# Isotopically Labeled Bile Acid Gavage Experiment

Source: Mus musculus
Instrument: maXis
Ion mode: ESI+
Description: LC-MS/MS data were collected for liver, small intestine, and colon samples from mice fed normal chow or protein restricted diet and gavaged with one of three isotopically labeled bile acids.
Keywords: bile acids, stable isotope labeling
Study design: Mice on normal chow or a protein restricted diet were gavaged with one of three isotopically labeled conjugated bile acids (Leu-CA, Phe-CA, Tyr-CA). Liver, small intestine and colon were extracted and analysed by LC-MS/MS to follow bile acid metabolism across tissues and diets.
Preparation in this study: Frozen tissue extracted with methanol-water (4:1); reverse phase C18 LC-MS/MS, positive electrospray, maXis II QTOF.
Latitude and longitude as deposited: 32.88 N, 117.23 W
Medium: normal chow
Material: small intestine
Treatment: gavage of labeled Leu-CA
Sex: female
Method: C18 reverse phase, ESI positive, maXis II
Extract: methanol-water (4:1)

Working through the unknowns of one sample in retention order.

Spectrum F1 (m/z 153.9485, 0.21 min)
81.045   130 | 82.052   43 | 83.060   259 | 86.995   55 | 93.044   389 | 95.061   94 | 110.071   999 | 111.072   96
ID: Not annotated.

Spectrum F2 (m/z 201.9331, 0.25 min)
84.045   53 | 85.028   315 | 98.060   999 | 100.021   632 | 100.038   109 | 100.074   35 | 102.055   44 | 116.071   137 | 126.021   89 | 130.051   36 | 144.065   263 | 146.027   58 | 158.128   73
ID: Not annotated.

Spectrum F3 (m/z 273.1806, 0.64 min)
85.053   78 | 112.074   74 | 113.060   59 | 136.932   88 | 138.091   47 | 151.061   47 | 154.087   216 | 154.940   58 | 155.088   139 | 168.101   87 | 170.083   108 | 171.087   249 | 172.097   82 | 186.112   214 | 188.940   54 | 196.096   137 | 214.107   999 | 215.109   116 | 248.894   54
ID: Losses from the precursor: C3H9N to 214.107. Main product ions: 214.107 C10H16NO4+, 196.096 C10H14NO3+, 186.112 C9H16NO3+, 154.087 C8H12NO2+. Ion formula probably C13H25N2O4+.

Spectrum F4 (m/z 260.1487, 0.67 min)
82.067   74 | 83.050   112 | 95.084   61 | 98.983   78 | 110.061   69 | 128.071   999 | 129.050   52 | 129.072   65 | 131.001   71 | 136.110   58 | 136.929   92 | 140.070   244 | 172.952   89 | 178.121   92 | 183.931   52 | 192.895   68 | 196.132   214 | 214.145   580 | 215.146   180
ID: Losses from the precursor: CH2O2 + H2O to 196.132. C12H22NO5+; most likely C12H21NO5 as [M+H]+. No structure assigned. Class: Carboxylic acids and derivatives. This scan alone may not settle the call.

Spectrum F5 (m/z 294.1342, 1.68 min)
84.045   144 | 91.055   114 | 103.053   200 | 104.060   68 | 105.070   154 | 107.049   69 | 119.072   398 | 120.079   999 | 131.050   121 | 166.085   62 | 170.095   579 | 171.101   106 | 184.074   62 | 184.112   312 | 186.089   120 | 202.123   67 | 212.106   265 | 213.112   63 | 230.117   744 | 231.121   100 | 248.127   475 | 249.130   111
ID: Losses from the precursor: CH2O2 to 248.127, CH2O2 + H2O to 230.117, C8H13NO5 to 91.055. Fragments: 248.127 C14H18NO3+, 230.117 C14H16NO2+, 212.106 C14H14NO+, 184.112 C13H14N+, 131.050 C9H7O+, 105.070 C8H9+. C15H20NO5+; most likely C15H19NO5 as [M+H]+. No structure assigned. Class: Carboxylic acids and derivatives.
Ranked candidates for C15H19NO5 [M+H]+: CC(=O)C(CCC(=O)O)NC(Cc1ccccc1)C(=O)O (in silico), p=17%; none of these, p=83%

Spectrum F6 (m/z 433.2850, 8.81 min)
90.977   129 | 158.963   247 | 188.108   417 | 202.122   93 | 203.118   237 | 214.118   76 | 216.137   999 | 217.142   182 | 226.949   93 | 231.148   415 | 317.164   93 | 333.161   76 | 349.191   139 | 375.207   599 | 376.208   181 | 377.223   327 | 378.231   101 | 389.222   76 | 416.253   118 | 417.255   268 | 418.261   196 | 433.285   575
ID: Assigned ions: 375.207 C24H27N2O2+, 231.148 C14H19N2O+, 216.137 C14H18NO+, 203.118 C12H15N2O+. Likely CCOc1ccc2c(c1)C(C)=CC(C)(C)N2c1cc(OCC)cc2c1NC(C)(C)C=C2C (C28H36N2O2, [M+H]+). Class: Quinolines and derivatives.
Ranked candidates for C28H36N2O2 [M+H]+: CCOc1ccc2c(c1)C(C)=CC(C)(C)N2c1cc(OCC)cc2c1NC(C)(C)C=C2C, p=71%; none of these, p=29%

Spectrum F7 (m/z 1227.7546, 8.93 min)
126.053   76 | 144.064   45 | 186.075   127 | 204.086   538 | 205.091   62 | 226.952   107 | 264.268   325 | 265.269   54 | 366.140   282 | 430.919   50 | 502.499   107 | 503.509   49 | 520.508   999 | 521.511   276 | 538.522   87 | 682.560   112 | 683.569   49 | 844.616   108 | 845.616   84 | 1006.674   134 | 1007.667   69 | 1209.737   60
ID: Peaks explained: 502.499 C34H64NO+, 264.268 C18H34N+, 204.086 C8H14NO5+, 186.075 C8H12NO4+. Ion formula C60H111N2O23+; adduct and structure open.

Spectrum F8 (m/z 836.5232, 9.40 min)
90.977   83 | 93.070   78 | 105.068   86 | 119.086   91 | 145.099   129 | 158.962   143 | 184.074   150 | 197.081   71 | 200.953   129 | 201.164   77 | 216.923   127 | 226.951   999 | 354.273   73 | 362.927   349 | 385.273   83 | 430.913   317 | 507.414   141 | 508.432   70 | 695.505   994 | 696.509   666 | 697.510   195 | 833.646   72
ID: Peaks explained: 696.509 C43H71NO4P+, 507.414 C28H60O5P+, 385.273 C25H37O3+, 93.070 C7H9+. Ion formula probably C49H75NO8P+. Some main peaks are unassigned, so the spectrum may be mixed.

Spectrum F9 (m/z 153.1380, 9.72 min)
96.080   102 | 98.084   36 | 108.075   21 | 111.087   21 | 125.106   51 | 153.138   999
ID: Losses from the precursor: C2H4 to 125.106. Low-mass fragments fit 96.080 C6H10N+.

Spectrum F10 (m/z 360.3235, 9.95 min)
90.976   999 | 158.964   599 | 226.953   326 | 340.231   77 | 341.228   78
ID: Ion formula probably C22H43NNaO+. This ion alone may not settle the call. Some main peaks are unassigned, so the spectrum may be mixed.

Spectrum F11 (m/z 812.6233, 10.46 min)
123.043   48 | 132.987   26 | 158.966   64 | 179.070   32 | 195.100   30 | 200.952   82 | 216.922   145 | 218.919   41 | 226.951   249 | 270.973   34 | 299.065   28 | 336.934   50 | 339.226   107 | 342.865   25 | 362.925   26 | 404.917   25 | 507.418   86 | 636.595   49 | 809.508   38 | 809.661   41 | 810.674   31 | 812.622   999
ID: Ion formula C44H87NNaO10+; adduct and structure open. This ion alone may not settle the call.

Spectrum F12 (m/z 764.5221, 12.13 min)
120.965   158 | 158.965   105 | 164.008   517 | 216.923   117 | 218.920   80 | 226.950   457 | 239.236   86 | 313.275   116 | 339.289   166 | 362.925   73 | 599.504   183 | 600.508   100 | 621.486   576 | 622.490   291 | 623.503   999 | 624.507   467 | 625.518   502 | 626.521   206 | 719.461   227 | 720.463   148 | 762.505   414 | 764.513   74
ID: Losses from the precursor: C2H7N to 719.461, C2H8NO4P to 623.503. Peaks explained: 625.518 C41H69O4+, 623.503 C41H67O4+. Ion formula probably C43H75NO8P+.
